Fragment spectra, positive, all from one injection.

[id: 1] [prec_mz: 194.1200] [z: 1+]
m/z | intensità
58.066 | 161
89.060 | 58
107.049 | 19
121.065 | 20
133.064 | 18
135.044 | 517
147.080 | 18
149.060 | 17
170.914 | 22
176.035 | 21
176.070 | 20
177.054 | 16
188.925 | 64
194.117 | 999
Likely formula C11H15NO2 ([M+H]+, ion C11H16NO2+). Observed at 35 s.
Peaks: 58.066 = C3H8N+; 135.044 = C8H7O2+; 194.117 = C11H16NO2+ precursor
Possible structures for C11H15NO2 [M+H]+ (probability): Butyl 4-aminobenzoate, CCCCOC(=O)c1ccc(N)cc1 0.26; pentyl pyridine-4-carboxylate, CCCCCOC(=O)c1ccncc1 0.07; none of these 0.67

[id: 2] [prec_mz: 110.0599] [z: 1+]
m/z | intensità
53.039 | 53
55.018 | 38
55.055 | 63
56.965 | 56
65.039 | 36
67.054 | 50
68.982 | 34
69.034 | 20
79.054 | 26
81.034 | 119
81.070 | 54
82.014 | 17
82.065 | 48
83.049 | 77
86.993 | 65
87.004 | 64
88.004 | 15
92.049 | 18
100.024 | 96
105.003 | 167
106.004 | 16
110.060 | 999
Ion formula probably C6H8NO+. Observed at 23 s.

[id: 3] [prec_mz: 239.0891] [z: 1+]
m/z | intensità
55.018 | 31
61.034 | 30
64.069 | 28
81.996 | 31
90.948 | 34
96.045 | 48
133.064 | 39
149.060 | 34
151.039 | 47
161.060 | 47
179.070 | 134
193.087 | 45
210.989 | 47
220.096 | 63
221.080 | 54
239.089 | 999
Mass differences fit H2O to 221.080. By mass alone: 133.064 C9H9O+, 96.045 C5H6NO+, 55.018 C3H3O+. Observed at 34 s.

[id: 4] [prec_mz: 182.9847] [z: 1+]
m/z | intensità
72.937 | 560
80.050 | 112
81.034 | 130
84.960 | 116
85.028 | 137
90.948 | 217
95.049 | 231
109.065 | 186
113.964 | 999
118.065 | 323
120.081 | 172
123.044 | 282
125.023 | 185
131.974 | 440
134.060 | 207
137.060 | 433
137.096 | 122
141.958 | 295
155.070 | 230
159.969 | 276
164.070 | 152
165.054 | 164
Likely iron adduct ion: FeC5H7N2O2+. This scan alone may not settle the call. Observed at 33 s.

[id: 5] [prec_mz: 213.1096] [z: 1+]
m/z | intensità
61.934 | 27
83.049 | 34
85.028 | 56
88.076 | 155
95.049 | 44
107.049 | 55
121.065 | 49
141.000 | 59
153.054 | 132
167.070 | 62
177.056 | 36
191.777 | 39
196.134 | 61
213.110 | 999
By mass alone: 153.054 C8H9O3+, 88.076 C4H10NO+. Observed at 35 s.

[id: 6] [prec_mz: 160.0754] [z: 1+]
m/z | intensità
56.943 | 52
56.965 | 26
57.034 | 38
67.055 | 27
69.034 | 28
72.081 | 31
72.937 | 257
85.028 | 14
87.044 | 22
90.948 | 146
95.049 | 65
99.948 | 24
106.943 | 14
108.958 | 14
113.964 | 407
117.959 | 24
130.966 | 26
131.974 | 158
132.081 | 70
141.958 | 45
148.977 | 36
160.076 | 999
Ion formula C10H10NO+; adduct and structure open. This scan alone may not settle the call. Observed at 28 s.

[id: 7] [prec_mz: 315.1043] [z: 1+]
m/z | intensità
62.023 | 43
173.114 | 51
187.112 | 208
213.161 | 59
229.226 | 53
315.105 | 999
Ion formula probably C18H19O3S+. Observed at 30 s.
Peaks: 187.112 = C13H15O+; 315.105 = C18H19O3S+ precursor
Possible structures for C18H22O5S [M+H-2H2O]+ (probability): Estrone sulfate, CC12CCC3c4ccc(OS(=O)(=O)O)cc4CCC3C1CCC2=O 0.11; none of these 0.89

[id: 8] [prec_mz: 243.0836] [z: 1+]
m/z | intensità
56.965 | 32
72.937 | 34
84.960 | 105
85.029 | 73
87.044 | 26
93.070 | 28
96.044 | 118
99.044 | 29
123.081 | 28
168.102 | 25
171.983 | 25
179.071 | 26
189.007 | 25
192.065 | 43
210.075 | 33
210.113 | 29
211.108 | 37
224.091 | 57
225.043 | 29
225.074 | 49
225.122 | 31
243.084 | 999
Ion formula C9H16NaO6+; adduct and structure open. This ion alone may not settle the call. Observed at 27 s.

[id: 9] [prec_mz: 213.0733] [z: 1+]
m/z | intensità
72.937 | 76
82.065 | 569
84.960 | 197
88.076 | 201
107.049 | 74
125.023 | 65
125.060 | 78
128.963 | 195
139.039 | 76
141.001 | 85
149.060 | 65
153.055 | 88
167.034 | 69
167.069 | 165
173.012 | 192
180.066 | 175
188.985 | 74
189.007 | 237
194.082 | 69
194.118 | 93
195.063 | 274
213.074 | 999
Mass differences fit H2O to 195.063, CH2O2 to 167.069. By mass alone: 139.039 C7H7O3+, 82.065 C5H8N+. Observed at 29 s.

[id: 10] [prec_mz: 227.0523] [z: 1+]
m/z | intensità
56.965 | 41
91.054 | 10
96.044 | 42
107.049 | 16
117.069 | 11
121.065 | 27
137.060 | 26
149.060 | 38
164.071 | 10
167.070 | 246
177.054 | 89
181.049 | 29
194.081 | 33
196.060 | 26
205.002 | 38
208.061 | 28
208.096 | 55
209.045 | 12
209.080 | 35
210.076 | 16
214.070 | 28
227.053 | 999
Ion formula probably C8H12NaO6+. This ion alone may not settle the call. Observed at 23 s.

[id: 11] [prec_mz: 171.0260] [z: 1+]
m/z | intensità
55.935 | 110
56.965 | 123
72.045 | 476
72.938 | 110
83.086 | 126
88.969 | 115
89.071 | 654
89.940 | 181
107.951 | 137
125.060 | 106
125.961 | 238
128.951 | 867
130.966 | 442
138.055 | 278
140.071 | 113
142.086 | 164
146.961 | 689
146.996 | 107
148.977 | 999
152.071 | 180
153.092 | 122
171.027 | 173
No annotation. Observed at 24 s.

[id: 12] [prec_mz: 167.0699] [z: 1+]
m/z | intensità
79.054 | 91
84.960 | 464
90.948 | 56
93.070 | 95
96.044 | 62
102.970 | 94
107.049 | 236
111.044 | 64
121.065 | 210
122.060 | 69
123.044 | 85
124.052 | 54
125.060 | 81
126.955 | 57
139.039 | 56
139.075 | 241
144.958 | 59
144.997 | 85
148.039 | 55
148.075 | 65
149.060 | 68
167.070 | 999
Likely formula C9H10O3 ([M+H]+, ion C9H11O3+). Observed at 27 s.
Peaks: 79.054 = C6H7+; 93.070 = C7H9+; 107.049 = C7H7O+; 111.044 = C6H7O2+; 121.065 = C8H9O+; 123.044 = C7H7O2+; 124.052 = C7H8O2+•; 125.060 = C7H9O2+; 139.039 = C7H7O3+; 139.075 = C8H11O2+; 149.060 = C9H9O2+; 167.070 = C9H11O3+ precursor

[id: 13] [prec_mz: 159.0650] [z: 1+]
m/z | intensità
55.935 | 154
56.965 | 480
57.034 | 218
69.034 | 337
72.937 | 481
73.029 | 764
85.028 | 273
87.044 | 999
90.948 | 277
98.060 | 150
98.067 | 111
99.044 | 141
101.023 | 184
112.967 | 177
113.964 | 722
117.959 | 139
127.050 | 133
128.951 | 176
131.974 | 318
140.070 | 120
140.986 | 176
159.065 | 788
Ion formula probably C7H11O4+. Observed at 22 s.

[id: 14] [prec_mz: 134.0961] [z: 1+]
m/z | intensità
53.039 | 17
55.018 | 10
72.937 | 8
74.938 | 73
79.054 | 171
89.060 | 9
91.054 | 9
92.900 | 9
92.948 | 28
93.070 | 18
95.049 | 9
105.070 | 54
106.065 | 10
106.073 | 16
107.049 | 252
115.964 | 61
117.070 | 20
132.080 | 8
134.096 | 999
Ion formula C9H12N+; adduct and structure open. Observed at 31 s.

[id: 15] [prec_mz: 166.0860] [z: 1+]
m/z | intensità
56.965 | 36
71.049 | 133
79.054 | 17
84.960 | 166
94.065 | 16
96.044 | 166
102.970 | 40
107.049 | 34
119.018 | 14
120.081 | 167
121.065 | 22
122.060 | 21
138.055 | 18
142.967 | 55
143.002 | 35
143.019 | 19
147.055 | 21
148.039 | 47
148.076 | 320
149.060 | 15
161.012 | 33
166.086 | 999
Likely formula C9H11NO2 ([M+H]+, ion C9H12NO2+). Observed at 21 s.
Peaks: 71.049 = C4H7O+; 79.054 = C6H7+; 94.065 = C6H8N+; 96.044 = C5H6NO+; 107.049 = C7H7O+; 120.081 = C8H10N+; 121.065 = C8H9O+; 122.060 = C7H8NO+; 138.055 = C7H8NO2+; 148.076 = C9H10NO+; 149.060 = C9H9O2+; 166.086 = C9H12NO2+ precursor

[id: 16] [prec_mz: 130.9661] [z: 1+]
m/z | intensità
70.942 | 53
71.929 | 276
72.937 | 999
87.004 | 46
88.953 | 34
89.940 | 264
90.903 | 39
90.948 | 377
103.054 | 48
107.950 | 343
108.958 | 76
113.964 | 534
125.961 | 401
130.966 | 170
Reads as inorganic or metal-containing ion. Observed at 35 s.

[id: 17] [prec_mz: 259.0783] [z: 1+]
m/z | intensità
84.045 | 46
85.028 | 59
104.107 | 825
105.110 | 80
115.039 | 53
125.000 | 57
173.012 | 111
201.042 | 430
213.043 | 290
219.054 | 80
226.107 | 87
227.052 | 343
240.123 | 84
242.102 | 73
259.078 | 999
Mass differences fit CH4O to 227.052. By mass alone: 115.039 C5H7O3+, 85.028 C4H5O2+. Observed at 25 s.

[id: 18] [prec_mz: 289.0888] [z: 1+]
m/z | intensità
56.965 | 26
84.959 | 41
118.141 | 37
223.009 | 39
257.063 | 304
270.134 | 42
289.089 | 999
Mass differences fit CH4O to 257.063. Candidate ion formulas, none certain: C16H17O3S+ (37% of fragment height). Observed at 25 s.

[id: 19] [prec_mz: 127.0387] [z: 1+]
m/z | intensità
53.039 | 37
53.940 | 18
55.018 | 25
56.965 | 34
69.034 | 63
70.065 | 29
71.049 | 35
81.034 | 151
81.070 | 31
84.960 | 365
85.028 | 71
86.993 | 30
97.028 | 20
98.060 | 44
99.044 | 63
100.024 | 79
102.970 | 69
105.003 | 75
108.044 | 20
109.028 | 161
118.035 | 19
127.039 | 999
Ion formula C6H7O3+; adduct and structure open. Observed at 24 s.

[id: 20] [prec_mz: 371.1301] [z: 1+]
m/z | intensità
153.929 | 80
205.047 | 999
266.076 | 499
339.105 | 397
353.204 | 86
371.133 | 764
Mass differences fit CH4O to 339.105. Candidate ion formulas, none certain: C15H24NaO9+ (80% of fragment height). Observed at 34 s.

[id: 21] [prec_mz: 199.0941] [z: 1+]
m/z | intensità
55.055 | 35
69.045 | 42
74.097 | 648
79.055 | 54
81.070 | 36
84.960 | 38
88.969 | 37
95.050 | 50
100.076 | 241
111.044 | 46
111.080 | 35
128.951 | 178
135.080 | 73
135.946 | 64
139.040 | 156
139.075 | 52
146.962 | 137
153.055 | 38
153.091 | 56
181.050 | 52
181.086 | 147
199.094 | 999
By mass alone: 153.055 C8H9O3+, 69.045 C3H5N2+. Observed at 37 s.

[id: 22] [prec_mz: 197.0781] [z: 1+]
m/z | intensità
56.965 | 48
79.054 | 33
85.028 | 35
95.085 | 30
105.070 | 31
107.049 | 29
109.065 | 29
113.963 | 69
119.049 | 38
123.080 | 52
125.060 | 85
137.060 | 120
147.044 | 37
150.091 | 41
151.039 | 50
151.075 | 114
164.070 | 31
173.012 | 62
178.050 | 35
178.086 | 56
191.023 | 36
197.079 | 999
Ion formula C8H14NaO4+; adduct and structure open. This ion alone may not settle the call. Observed at 28 s.

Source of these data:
Instrument: Q Exactive
Preparation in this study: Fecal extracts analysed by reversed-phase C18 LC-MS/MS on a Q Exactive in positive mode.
This injection: run type: medium control
Title: ONR Primary - Rat - fecal
Tags: ONR, Stool, metabolomics, sleep, GNPS
